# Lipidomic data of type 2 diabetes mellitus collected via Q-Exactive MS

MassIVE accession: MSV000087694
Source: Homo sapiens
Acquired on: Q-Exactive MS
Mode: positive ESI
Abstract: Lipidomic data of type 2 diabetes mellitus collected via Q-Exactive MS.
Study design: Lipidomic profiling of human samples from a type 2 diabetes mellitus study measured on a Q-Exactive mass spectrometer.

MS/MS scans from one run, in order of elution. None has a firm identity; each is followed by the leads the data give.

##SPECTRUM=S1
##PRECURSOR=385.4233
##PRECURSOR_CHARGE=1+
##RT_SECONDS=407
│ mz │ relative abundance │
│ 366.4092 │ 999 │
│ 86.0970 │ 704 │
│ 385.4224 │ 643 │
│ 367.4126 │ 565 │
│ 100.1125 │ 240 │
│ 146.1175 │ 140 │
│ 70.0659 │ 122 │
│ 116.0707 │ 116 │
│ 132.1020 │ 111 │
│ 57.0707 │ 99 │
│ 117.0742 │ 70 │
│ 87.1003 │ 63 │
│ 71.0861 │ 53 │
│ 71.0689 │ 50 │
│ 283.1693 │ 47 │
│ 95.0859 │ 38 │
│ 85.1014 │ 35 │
By mass alone: 146.1175 C7H16NO2+, 132.1020 C6H14NO2+, 116.0707 C5H10NO2+, 100.1125 C6H14N+, 86.0970 C5H12N+, 71.0861 C5H11+. Possible markers: 86.0970 (leucine or isoleucine immonium).

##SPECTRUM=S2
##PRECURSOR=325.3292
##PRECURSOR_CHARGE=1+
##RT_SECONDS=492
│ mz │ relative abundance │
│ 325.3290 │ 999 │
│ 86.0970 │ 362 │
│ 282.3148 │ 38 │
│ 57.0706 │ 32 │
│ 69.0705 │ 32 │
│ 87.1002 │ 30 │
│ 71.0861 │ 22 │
[M+H]+ of C21H41NO; a weak lead is 1-piperidin-1-ylhexadecan-1-one, CCCCCCCCCCCCCCCC(=O)N1CCCCC1 or something close to it. Likely class: Piperidines. What was isolated is the M+1 isotope of that ion.

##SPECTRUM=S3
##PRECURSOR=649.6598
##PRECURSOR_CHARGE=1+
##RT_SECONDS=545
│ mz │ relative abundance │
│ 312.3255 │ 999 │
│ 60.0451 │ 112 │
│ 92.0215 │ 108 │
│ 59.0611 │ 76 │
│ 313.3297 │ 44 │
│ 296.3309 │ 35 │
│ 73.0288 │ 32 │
Ion formula probably C42H85N2O2+.

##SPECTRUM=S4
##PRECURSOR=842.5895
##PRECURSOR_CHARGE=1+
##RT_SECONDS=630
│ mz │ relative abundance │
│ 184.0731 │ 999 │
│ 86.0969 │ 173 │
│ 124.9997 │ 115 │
Tentatively the lipid PC 38:4;O2 (C46H84NO10P, [M+H]+).
Assigned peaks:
- 184.0731 C5H15NO4P+
- 124.9997 C2H6O4P+
- 86.0969 C5H12N+

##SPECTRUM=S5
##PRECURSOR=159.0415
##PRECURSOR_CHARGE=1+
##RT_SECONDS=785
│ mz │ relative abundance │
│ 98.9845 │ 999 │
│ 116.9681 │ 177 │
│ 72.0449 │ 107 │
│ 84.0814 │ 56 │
By mass alone: 72.0449 C3H6NO+.

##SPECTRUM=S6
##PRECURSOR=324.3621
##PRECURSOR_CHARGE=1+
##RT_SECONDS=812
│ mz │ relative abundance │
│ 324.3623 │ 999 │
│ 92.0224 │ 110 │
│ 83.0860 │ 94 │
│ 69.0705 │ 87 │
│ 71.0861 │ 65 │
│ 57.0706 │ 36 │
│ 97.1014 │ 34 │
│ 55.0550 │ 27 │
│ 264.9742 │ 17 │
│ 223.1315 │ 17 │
The ion is C22H46N+.
Assigned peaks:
- 324.3623 C22H46N+ precursor
- 97.1014 C7H13+
- 83.0860 C6H11+
- 71.0861 C5H11+
- 69.0705 C5H9+
- 57.0706 C4H9+
- 55.0550 C4H7+

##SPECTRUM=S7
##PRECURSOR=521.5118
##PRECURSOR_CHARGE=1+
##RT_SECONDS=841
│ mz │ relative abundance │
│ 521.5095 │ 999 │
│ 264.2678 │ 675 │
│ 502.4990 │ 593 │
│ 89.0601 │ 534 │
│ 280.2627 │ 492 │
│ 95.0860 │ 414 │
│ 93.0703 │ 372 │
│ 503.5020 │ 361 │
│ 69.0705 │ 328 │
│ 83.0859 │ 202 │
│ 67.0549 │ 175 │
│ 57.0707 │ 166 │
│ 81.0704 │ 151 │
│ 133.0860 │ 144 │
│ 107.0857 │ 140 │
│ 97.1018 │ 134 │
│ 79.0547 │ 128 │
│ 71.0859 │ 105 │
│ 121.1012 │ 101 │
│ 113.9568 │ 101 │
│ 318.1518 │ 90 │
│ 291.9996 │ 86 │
The ion is C34H66NO2+. What was isolated is the M+1 isotope of that ion.

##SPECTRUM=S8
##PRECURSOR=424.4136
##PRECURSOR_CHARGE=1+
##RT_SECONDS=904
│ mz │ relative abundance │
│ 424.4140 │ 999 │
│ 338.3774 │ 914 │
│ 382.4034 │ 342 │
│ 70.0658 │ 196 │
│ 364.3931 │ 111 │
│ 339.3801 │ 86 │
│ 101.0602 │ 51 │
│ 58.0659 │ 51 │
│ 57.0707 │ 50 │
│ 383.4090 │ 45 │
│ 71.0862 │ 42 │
Ion formula probably C27H54NO2+.

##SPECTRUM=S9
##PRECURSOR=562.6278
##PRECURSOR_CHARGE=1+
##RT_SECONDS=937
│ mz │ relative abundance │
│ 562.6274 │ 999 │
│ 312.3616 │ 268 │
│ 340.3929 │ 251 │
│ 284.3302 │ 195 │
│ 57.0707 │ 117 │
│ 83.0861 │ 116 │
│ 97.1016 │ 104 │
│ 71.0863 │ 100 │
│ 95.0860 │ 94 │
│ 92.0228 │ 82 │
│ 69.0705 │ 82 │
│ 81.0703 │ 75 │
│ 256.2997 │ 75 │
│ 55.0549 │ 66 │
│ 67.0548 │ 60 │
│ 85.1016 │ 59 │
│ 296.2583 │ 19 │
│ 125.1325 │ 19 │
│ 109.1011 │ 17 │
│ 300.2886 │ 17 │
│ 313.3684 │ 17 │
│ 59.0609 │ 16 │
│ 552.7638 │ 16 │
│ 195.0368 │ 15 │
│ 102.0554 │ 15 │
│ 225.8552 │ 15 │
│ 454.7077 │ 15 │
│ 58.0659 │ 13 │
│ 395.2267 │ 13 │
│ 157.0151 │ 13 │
Ion formula probably C39H80N+.
Assigned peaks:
- 562.6274 C39H80N+ precursor
- 256.2997 C17H38N+
- 125.1325 C9H17+
- 109.1011 C8H13+
- 97.1016 C7H13+
- 95.0860 C7H11+
- 85.1016 C6H13+
- 83.0861 C6H11+
- 81.0703 C6H9+
- 71.0863 C5H11+
- 69.0705 C5H9+
- 67.0548 C5H7+
- 58.0659 C3H8N+
- 57.0707 C4H9+
- 55.0549 C4H7+

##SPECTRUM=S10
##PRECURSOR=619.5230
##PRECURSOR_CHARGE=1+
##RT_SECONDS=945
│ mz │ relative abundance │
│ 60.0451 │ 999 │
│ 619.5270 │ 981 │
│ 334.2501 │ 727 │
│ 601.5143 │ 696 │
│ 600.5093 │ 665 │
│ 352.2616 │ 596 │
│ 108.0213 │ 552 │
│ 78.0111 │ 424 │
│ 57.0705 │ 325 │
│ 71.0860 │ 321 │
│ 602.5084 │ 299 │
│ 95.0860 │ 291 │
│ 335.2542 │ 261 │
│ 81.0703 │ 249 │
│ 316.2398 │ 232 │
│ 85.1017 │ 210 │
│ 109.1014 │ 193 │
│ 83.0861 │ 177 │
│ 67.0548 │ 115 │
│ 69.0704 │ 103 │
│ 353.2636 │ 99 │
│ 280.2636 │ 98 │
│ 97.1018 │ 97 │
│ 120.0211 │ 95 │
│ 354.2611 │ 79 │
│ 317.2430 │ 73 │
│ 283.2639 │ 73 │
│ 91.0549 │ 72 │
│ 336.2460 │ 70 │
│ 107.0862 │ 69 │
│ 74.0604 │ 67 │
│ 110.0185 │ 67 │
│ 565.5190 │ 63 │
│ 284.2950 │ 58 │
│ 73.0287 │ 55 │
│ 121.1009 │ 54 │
Precursor loses H2O to 601.5143. By mass alone: 109.1014 C8H13+, 107.0862 C8H11+, 97.1018 C7H13+, 95.0860 C7H11+, 91.0549 C7H7+, 85.1017 C6H13+, 83.0861 C6H11+, 81.0703 C6H9+, 74.0604 C3H8NO+, 73.0287 C3H5O2+, 71.0860 C5H11+, 69.0704 C5H9+, 67.0548 C5H7+, 57.0705 C4H9+.

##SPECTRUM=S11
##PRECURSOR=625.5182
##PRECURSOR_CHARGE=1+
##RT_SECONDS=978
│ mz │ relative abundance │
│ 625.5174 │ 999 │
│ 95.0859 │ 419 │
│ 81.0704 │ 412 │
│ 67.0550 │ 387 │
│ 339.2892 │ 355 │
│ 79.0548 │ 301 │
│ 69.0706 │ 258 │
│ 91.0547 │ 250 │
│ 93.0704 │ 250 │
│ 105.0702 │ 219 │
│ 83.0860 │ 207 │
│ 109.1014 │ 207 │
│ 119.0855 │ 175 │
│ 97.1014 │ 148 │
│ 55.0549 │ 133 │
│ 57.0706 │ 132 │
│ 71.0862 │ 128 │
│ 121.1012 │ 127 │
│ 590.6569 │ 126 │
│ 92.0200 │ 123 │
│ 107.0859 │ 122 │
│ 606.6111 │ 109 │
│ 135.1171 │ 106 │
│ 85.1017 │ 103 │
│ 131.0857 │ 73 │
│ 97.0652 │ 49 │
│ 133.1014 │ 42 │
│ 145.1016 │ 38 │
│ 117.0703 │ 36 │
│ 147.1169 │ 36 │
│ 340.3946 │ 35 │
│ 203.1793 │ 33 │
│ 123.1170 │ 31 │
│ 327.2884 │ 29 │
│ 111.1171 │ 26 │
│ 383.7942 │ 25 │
C41H69O4+; most likely C41H70O5 as [M+H-H2O]+. No structure assigned. Likely class: Glycerolipids.
Assigned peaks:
- 625.5174 C41H69O4+ precursor
- 339.2892 C21H39O3+
- 203.1793 C15H23+
- 147.1169 C11H15+
- 145.1016 C11H13+
- 135.1171 C10H15+
- 133.1014 C10H13+
- 131.0857 C10H11+
- 123.1170 C9H15+
- 121.1012 C9H13+
- 119.0855 C9H11+
- 117.0703 C9H9+
- 111.1171 C8H15+
- 109.1014 C8H13+
- 107.0859 C8H11+
- 105.0702 C8H9+
- 97.1014 C7H13+
- 97.0652 C6H9O+
- 95.0859 C7H11+
- 93.0704 C7H9+
- 91.0547 C7H7+
- 85.1017 C6H13+
- 83.0860 C6H11+
- 81.0704 C6H9+
- 79.0548 C6H7+
- 71.0862 C5H11+
- 69.0706 C5H9+
- 67.0550 C5H7+
- 57.0706 C4H9+
- 55.0549 C4H7+

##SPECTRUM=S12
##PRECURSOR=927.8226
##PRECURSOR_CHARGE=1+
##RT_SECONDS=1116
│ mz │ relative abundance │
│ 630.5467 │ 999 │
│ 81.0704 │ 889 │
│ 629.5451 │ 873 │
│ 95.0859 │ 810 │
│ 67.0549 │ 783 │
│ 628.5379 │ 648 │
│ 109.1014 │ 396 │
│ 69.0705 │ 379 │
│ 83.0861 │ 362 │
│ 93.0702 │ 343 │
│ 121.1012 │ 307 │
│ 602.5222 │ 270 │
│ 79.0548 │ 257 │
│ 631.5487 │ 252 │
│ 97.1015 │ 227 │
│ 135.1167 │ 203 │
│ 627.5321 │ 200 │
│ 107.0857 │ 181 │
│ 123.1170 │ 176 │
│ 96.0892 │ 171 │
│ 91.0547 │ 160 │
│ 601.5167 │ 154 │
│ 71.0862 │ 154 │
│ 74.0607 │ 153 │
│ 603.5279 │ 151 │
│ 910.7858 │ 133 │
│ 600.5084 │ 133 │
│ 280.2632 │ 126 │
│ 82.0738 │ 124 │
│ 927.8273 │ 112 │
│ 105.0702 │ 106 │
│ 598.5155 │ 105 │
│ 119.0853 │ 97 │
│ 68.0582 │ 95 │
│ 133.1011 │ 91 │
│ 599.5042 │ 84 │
The ion is C59H108NO6+. Likely class: Glycerolipids. What was isolated is the M+1 isotope of that ion.

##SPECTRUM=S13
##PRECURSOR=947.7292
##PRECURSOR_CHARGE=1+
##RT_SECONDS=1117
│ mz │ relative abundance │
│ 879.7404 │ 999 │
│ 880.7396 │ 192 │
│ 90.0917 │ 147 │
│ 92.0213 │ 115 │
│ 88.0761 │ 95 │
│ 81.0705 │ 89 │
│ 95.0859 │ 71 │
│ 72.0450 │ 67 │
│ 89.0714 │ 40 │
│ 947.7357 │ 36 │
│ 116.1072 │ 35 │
By mass alone: 95.0859 C7H11+, 90.0917 C4H12NO+, 88.0761 C4H10NO+, 81.0705 C6H9+, 72.0450 C3H6NO+.

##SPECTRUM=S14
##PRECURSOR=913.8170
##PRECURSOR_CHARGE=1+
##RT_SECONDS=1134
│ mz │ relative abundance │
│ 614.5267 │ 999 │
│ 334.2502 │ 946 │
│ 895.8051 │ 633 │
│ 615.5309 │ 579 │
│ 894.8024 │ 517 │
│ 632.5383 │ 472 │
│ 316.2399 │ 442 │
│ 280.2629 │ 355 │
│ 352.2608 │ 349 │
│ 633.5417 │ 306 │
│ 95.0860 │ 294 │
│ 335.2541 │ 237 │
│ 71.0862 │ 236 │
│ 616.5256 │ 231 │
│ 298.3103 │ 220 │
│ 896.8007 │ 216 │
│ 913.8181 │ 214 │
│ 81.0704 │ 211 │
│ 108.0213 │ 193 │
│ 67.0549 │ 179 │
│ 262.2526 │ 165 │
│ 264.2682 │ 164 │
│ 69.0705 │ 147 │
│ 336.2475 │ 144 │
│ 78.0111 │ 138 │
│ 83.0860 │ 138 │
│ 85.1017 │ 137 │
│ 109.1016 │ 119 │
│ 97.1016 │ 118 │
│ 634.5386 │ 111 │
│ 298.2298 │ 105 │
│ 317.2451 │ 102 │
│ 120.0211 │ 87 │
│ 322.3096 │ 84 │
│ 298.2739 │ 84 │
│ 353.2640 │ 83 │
Ion formula probably C54H109N2O8+.
Assigned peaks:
- 913.8181 C54H109N2O8+ precursor
- 633.5417 C35H73N2O7+
- 615.5309 C35H71N2O6+
- 352.2608 C21H36O4+•
- 334.2502 C21H34O3+•
- 316.2399 C21H32O2+•
- 298.3103 C19H40NO+
- 298.2739 C18H36NO2+
- 298.2298 C21H30O+•
- 109.1016 C8H13+
- 108.0213 C6H4O2+•
- 97.1016 C7H13+
- 95.0860 C7H11+
- 85.1017 C6H13+
- 83.0860 C6H11+
- 81.0704 C6H9+
- 71.0862 C5H11+
- 69.0705 C5H9+
- 67.0549 C5H7+

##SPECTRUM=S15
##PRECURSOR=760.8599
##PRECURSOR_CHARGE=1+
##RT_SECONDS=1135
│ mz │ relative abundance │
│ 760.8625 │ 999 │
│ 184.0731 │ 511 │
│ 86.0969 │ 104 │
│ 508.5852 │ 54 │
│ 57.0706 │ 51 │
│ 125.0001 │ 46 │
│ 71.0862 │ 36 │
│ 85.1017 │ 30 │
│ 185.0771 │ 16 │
By mass alone: 86.0969 C5H12N+, 85.1017 C6H13+, 71.0862 C5H11+.

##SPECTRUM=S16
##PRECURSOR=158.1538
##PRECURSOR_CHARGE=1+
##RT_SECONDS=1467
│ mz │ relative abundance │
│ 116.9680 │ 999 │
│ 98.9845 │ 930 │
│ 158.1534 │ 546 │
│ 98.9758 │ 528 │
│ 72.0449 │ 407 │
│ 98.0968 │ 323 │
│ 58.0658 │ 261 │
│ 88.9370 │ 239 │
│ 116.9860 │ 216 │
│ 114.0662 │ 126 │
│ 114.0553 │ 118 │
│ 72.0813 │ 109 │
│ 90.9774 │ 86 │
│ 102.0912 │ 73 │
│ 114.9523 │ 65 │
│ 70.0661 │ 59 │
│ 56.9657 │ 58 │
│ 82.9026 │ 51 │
C9H20NO+; most likely C9H19NO as [M+H]+. No structure assigned. Much of the strong signal is not assigned to this ion.

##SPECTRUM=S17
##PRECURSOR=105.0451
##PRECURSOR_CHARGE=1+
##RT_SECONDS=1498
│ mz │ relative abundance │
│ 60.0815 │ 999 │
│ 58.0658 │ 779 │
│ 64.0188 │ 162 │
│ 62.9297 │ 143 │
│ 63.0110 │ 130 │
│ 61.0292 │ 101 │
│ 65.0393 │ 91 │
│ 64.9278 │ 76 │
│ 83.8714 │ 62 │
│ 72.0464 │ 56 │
By mass alone: 64.0188 C4H2N+.
